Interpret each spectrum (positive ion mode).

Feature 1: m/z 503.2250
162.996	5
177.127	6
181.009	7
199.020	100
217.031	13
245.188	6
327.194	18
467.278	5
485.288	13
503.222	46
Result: C25H36NaO9+; most likely C25H36O9 as [M+Na]+. No structure assigned.

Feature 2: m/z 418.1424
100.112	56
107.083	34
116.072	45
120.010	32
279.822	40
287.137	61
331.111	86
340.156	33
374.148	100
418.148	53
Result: Fragments with one fitting formula: 100.112 C6H14N+.

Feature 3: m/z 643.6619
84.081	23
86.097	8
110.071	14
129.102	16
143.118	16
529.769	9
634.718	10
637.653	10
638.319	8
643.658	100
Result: Fragments with one fitting formula: 129.102 C6H13N2O+, 110.071 C5H8N3+, 84.081 C5H10N+.

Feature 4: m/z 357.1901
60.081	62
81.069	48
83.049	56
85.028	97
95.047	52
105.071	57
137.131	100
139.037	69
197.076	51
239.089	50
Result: Fragments with one fitting formula: 85.028 C4H5O2+, 83.049 C5H7O+.

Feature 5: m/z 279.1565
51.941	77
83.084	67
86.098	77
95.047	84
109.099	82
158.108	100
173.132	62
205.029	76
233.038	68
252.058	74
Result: Not annotated.

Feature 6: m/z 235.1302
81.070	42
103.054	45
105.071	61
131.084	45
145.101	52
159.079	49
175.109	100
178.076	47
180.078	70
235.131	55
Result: Assigned ions: 175.109 C10H16NaO+, 145.101 C11H13+, 103.054 C8H7+. Ion formula probably C12H20NaO3+.

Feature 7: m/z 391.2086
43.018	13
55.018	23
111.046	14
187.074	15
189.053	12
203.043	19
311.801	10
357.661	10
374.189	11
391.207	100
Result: Ion formula probably C20H32NaO6+.

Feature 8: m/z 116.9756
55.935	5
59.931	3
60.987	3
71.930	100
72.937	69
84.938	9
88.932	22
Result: Likely inorganic or metal-containing ion. Confidence 0.80.

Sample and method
Sample origin: Homo sapiens
MS platform: 6545 Q-TOF LC/MS
Study: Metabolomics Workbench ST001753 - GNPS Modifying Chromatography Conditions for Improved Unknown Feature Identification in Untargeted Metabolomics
Keywords: GNPS
